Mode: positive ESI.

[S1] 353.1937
81.0702 28 C6H9+
85.1036 12
95.0845 61 C7H11+
105.0690 18 C8H9+
109.1057 18
138.9837 11
151.1524 70
152.1539 18
209.1164 14 C12H17O3+
233.1520 27
234.1581 14
291.1549 14 C15H24NaO4+ loss of C2H6O2
291.1997 13
293.1721 147 C15H26NaO4+ loss of C2H4O2
294.1743 24
313.3150 19
351.2136 64
353.1940 999 precursor
Result: The ion is C17H30NaO6+. This scan alone may not settle the call. Observed at 5.6 min.

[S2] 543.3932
89.0601 41
133.0865 46
177.1121 24
199.1699 999 C12H23O2+
200.1736 156
525.3642 135
526.3659 35
543.3960 66 precursor
Result: Best ion formula, uncertain: C36H51N2O2+. Another ion of the same compound would help confirm this. Observed at 5.6 min.

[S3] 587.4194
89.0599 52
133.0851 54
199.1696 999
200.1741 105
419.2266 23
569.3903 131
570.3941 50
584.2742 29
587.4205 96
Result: Fragments with one fitting formula: 89.0599 C4H9O2+. Candidate ion formulas, none certain: C30H59N4O5S+ 0.14; C33H55N4O5+ 0.08. Observed at 5.6 min.

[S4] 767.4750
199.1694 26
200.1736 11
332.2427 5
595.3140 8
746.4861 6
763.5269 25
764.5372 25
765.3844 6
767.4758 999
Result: Best ion formula, uncertain: C36H72NaO15+. This scan alone may not settle the call. Observed at 5.6 min.

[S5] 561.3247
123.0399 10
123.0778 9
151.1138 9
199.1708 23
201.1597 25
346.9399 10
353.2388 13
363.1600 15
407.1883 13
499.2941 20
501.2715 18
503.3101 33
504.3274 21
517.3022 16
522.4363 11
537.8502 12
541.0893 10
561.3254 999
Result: The ion is C26H50NaO11+. This scan alone may not settle the call. Observed at 5.6 min.

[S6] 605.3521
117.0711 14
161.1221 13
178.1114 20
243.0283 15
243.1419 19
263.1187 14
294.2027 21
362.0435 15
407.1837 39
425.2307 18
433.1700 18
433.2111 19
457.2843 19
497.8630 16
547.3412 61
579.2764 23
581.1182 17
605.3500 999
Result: The ion is C28H54NaO12+. This scan alone may not settle the call. Observed at 5.6 min.

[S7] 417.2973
81.0684 45
106.0493 295 C3H8NO3+
119.0826 66
145.0625 359
163.0708 328 C5H11N2O4+
187.0666 56
237.2192 85
266.2456 90 C17H32NO+
294.2445 58
312.2539 999 C18H34NO3+
313.2576 237
341.8126 49
381.2710 130
398.4070 60
399.2823 404 C21H39N2O5+ loss of H2O
400.2867 93
415.2680 136
417.3000 61
Result: Ion C21H41N2O6+, likely [M+H]+ of C21H40N2O6; structure open. This scan alone may not settle the call. Observed at 5.7 min.
Candidates for C21H40N2O6 [M+H]+, with the chance of each: CCCCCCCCCCCCCC(O)CC(=O)NCC(=O)NC(CO)C(=O)O (in silico), p=0.13 | CC(C)CCCCCCCCCCC(O)CC(=O)NCC(=O)NC(CO)C(=O)O (in silico), p=0.03 | something else, p=0.84

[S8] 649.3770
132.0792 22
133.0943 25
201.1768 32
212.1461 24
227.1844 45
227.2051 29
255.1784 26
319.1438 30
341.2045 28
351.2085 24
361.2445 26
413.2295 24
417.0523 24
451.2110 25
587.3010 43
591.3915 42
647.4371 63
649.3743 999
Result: Best ion formula, uncertain: C30H58NaO13+. This scan alone may not settle the call. Observed at 5.7 min.

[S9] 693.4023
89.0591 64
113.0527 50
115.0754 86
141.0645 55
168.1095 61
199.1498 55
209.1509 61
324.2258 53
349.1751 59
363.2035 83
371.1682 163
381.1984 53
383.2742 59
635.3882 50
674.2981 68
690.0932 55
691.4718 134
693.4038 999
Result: Best ion formula, uncertain: C32H62NaO14+. Another ion of the same compound would help confirm this. Observed at 5.7 min.

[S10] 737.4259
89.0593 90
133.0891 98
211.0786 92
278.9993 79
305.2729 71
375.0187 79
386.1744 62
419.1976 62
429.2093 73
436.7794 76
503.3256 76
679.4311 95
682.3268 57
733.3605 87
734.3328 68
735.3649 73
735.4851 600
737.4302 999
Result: Best ion formula, uncertain: C34H66NaO15+. Another ion of the same compound would help confirm this. Observed at 5.7 min.

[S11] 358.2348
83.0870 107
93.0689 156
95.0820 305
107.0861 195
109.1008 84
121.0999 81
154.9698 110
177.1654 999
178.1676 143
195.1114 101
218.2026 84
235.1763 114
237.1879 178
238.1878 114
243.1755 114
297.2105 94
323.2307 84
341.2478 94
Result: Fragments with one fitting formula: 109.1008 C8H13+, 107.0861 C8H11+, 93.0689 C7H9+. Observed at 5.7 min.

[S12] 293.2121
81.0669 72
91.0379 63 C3H7O3+
109.0664 63
121.0997 66
123.1153 120
131.0822 97
133.1035 111
137.0915 70
147.1218 72
153.0929 77
157.1045 93
161.1284 68
164.1555 79
181.1535 66
219.1740 999 C15H23O+ loss of C3H6O2
227.1715 75
260.1403 79
275.2051 147
Result: Ion C18H29O3+, likely [M+H]+ of C18H28O3; structure open. Observed at 5.7 min.

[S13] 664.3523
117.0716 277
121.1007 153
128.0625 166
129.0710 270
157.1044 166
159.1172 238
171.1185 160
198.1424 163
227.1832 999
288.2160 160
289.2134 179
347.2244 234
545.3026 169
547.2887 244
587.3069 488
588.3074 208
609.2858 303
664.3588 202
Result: Best ion formula, uncertain: C31H54NO14+. Another ion of the same compound would help confirm this. Observed at 5.7 min.

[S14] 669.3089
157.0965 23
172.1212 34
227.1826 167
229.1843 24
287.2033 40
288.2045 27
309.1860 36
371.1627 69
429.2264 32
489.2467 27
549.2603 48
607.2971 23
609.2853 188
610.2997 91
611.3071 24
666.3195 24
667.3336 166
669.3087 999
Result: Best ion formula, uncertain: C31H50NaO14+. Observed at 5.8 min.

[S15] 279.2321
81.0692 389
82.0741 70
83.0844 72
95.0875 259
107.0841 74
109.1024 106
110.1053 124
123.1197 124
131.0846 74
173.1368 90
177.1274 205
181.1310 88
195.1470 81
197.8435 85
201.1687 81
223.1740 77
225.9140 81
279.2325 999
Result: The ion is C18H31O2+. Observed at 5.8 min.

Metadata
Source: Homo sapiens
Acquired on: maXis
Study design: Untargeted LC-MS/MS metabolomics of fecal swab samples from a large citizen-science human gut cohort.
Material: feces
Clinical group: healthy
Extract: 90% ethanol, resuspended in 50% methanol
Dataset: AmericanGut3K dataset
Keywords: Fecal
